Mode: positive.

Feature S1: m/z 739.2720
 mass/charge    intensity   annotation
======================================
    135.0439          177    C8H7O2+
    153.0545           32
    175.0365           32
    207.1015          212  C12H15O3+
    229.0833           66 C12H14NaO3+
    371.0217           24
    381.1306          999 C20H22NaO6+
Ion formula probably C40H44NaO12+. RT 4.7 min.

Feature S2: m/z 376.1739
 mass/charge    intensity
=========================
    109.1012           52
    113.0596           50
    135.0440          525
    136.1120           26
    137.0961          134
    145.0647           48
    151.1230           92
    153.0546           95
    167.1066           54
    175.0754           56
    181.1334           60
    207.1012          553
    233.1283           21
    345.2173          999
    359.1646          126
By mass alone: 167.1066 C10H15O2+, 153.0546 C8H9O3+, 151.1230 C9H15N2+, 137.0961 C9H13O+, 113.0596 C6H9O2+, 109.1012 C8H13+. No formula scored well. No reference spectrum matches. RT 4.8 min.

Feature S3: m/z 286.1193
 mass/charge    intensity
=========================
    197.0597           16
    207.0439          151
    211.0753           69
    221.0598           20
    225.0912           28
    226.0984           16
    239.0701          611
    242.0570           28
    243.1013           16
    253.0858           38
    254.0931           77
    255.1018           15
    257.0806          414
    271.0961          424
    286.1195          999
Precursor loses CH4O to 254.0931. Formula candidates: C13H21NO4P+, score 0.40. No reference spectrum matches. RT 5.0 min.

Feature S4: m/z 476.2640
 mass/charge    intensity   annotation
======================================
     87.0441           30
     89.0598          582
     91.0542           41      C7H7+
     99.0441          349    C5H7O2+
    105.0333           24
    113.0596           49    C6H9O2+
    133.0859          999
    143.0704           79   C7H11O3+
    143.0849           24
    151.0391           42    C8H7O3+
    151.1118           29
    165.0697           37
    179.0855          120    C14H11+
    193.1014           71    C15H13+
    195.1168           28
    208.0884           76
    211.0963           53  C11H15O4+
    221.1326          353    C17H17+
    229.0861           70  C14H13O3+
    231.1171           49    C18H15+
    233.1167           38
    249.1273          419   C18H17O+
    259.1117           41   C19H15O+
    277.1219           43
    293.1533           38
    303.0530           66
    321.1486           48
    427.2112           56 C25H31O6+ loss of CH7NO
Ion formula probably C26H38NO7+. This scan alone may not settle the call. RT 4.7 min.
Possible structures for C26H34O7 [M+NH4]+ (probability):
  7% CC=CC(=O)OCC(O)COc1ccc(C(C)(C)c2ccc(OCC(O)COC)cc2)cc1
  5% C=C(C)C(=O)OCC(O)COc1ccc(C(C)(C)c2ccc(OCC(O)COC)cc2)cc1 (in silico)
  88% something else

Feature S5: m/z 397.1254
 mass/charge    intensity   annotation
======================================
    154.0775          241   C12H10+•
    196.9342           30
    205.0469          137 C9H10NaO4+ loss of C11H12O3
    214.9448           61
    215.0676           34
    272.9652           44
    274.9809          140
    277.1039          999 C13H18NaO5+ loss of C7H4O2
    353.0281           68
    369.0230          587
    397.1250          191 C20H22NaO7+ (precursor)
Ion formula probably C20H22NaO7+. RT 4.6 min.
Possible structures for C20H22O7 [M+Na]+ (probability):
  13% CC(COCC(C)OC(=O)c1ccccc1O)OC(=O)c1ccccc1O
  7% 2-[2-(2-hydroxybenzoyl)oxypropoxy]propyl 2-hydroxybenzoate, CC(COC(=O)c1ccccc1O)OCC(C)OC(=O)c1ccccc1O
  80% something else

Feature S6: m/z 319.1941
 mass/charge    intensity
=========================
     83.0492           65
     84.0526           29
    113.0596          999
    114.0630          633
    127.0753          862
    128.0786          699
Ion formula probably C15H28NO6+. The selected precursor is its M+1 isotope peak. RT 4.1 min.

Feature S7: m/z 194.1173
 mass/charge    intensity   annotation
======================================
    121.0283          232 C7H5O2+ loss of C4H11N
    121.0884           12
    122.0316          396
    122.0963           23 C8H12N+ loss of C3H4O2
    134.0598           28 C8H8NO+ loss of C3H8O
    135.0439           23 C8H7O2+ loss of C3H9N
    139.0388          100
    140.0422          184
    148.0747           28 C9H10NO+ loss of C2H6O
    151.0626          127  C8H9NO2+•
    152.0423           18
    166.0861          513 C9H12NO2+ loss of C2H4
    176.0786           39
    179.0939          257 C10H13NO2+•
    194.1173          999 C11H16NO2+ (precursor)
[M+H]+ of C11H15NO2; probably Ethyl 4-(dimethylamino)benzoate, CCOC(=O)c1ccc(N(C)C)cc1 or a near isomer. Class: Benzene and substituted derivatives. RT 4.8 min.
Possible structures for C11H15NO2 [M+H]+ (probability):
  34% Ethyl 4-(dimethylamino)benzoate, CCOC(=O)c1ccc(N(C)C)cc1
  66% something else

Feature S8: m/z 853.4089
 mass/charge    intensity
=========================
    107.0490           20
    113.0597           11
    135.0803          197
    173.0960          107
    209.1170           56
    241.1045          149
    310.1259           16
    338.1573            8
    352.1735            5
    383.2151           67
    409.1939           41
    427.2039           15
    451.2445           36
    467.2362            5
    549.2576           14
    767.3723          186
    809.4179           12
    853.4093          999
By mass alone: 135.0803 C9H11O+, 113.0597 C6H9O2+, 107.0490 C7H7O+. No formula scored well. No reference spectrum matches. RT 5.0 min.

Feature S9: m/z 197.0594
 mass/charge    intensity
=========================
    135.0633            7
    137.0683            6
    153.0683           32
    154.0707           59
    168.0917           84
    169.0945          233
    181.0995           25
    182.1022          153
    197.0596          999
Ion formula probably C13H9O2+. Another ion of the same compound would help confirm this. RT 4.2 min.

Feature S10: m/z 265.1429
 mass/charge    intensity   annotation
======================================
     91.0541           94 C7H7+ loss of C8H14O4
     92.0573           31
    107.0490           36
    109.0647           65 C7H9O+ loss of C8H12O3
    110.0680           52
    119.0490           30
    119.0602           20
    119.0854           31
    121.0282          779 C7H5O2+ loss of C8H16O2
    121.0644           31
    123.0439          142 C7H7O2+ loss of C8H14O2
    131.0490          106 C9H7O+ loss of C6H14O3
    133.0282           48 C8H5O2+ loss of C7H16O2
    133.0646           96 C9H9O+ loss of C6H12O3
    139.0388          489 C7H7O3+ loss of C8H14O
    147.0802          410 C10H11O+ loss of C5H10O3
    151.0388          109 C8H7O3+ loss of C7H14O
    155.0159          204
    156.0192          190
    175.0752          762 C11H11O2+ loss of C4H10O2
    193.0856          268 C11H13O3+ loss of C4H8O
    211.0964           33
    247.0783           32
    248.0816          999
    265.1429          133 C15H21O4+ (precursor)
Composition C15H21O4+; not identified further. RT 4.5 min.

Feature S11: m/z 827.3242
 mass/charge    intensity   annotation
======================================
    233.0780          208 C11H14NaO4+
    305.1349          999 C15H22NaO5+
    425.1563          738 C22H26NaO7+
Ion formula probably C44H52NaO14+. RT 4.8 min.

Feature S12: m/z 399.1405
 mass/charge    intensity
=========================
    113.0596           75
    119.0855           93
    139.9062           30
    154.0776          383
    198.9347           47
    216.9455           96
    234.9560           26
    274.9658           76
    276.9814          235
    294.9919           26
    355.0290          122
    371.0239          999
By mass alone: 119.0855 C9H11+, 113.0596 C6H9O2+. No formula scored well. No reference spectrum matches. RT 5.0 min.

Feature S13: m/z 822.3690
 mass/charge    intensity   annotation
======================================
    121.0283          374    C7H5O2+
    139.0388          138    C7H7O3+
    147.0803           48   C10H11O+
    175.0753          264  C11H11O2+
    193.0858          999  C11H13O3+
    265.1430           23
    313.1063          139  C18H17O5+
    331.1171           36
    403.1746           35
Ion formula probably C44H56NO14+. Another ion of the same compound would help confirm this. RT 4.9 min.

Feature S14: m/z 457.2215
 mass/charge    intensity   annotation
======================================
     91.0543           32
     95.0854           36
    107.0492           47     C7H7O+
    113.0595           29
    121.0283          712    C7H5O2+
    121.0647           67     C8H9O+
    123.0440          318    C7H7O2+
    131.0491           75     C9H7O+
    133.0285           36
    133.0647           86     C9H9O+
    139.0389          570    C7H7O3+
    147.0804          309   C10H11O+
    149.0595           21
    149.0957           30
    151.0390          185    C8H7O3+
    161.0960           20
    175.0753          999  C11H11O2+
    177.0909           52  C11H13O2+
    193.0858          745  C11H13O3+
    211.0962          122  C11H15O4+
    247.1327          324  C15H19O3+
    265.1431          168 C15H21O4+ loss of C11H12O3
    337.1197           37
    447.3460           23
    457.2196           61 C26H33O7+ (precursor)
Ion formula probably C26H33O7+. Another ion of the same compound would help confirm this. RT 4.4 min.

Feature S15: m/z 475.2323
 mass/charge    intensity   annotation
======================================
    107.0490           36
    113.0595           37
    121.0282          510    C7H5O2+
    121.0645           43     C8H9O+
    123.0438          259    C7H7O2+
    131.0490           66     C9H7O+
    133.0282           23
    133.0646           56     C9H9O+
    139.0387          542    C7H7O3+
    147.0802          218   C10H11O+
    149.0960           22
    151.0388          124    C8H7O3+
    175.0751          859  C11H11O2+
    179.1063           38
    193.0856          721  C11H13O3+
    211.0962          133  C11H15O4+
    247.1324           25
    265.1429          999  C15H21O4+
Ion formula probably C26H35O8+. RT 4.4 min.

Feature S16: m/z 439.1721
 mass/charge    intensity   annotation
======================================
    121.0283           19
    123.0440           26    C7H7O2+
    135.0439          593    C8H7O2+
    139.0388           15
    153.0545           79    C8H9O3+
    175.0753           26  C11H11O2+
    193.0857           17
    207.1015          410  C12H15O3+
    211.0960           25  C11H15O4+
    233.0782          103 C11H14NaO4+
    265.1431           30 C15H21O4+ loss of C8H7NaO3
    287.1248          225 C15H20NaO4+ loss of C8H8O3
    439.1724          999 C23H28NaO7+ (precursor)
Ion formula probably C23H28NaO7+. RT 4.6 min.

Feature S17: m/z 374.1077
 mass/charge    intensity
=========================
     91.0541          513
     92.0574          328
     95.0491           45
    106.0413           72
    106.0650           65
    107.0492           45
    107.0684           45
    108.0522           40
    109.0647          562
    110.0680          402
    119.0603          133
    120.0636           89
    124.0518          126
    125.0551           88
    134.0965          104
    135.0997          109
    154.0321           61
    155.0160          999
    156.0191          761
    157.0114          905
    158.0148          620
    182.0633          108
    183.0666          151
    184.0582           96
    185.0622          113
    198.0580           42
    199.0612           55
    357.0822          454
Precursor loses NH3 to 357.0822. By mass alone: 134.0965 C9H12N+, 119.0603 C7H7N2+, 109.0647 C7H9O+, 106.0650 C7H8N+, 91.0541 C7H7+. Possible markers: 91.0541 (benzyl or tropylium). No formula scored well. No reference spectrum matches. RT 5.0 min.

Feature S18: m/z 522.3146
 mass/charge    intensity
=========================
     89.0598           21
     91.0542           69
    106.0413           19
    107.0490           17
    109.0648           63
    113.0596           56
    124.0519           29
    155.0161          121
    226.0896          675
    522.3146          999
By mass alone: 113.0596 C6H9O2+, 109.0648 C7H9O+, 91.0542 C7H7+. No formula scored well. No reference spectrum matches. RT 4.6 min.

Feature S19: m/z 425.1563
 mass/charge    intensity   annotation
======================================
    121.0282           42    C7H5O2+
    135.0438           21
    139.0388           77    C7H7O3+
    140.0422           29
    175.0753           49  C11H11O2+
    176.0786           39
    193.0858           58  C11H13O3+
    194.0892           35
    197.0595          166   C13H9O2+
    198.0629          186
    215.0684           49 C11H12NaO3+
    216.0735           20
    225.1484           26
    233.0782          105 C11H14NaO4+ loss of C11H12O3
    247.0938          179 C12H16NaO4+ loss of C10H10O3
    270.1202           46
    305.0998           80 C14H18NaO6+ loss of C8H8O
    305.1349          999 C15H22NaO5+ loss of C7H4O2
    425.1568          182 C22H26NaO7+ (precursor)
C22H26NaO7+; most likely C22H26O7 as [M+Na]+. No structure assigned. This scan alone may not settle the call. RT 5.0 min.

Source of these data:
Organism or sample type: Homo sapiens
Instrument: Q Exactive
Study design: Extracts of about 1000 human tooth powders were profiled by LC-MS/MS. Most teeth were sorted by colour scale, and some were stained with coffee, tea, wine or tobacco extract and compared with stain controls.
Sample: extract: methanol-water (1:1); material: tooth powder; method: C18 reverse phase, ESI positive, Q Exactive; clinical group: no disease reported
Dataset: phase2 1000 teeth
Tags: Teeth, Stains
Accession: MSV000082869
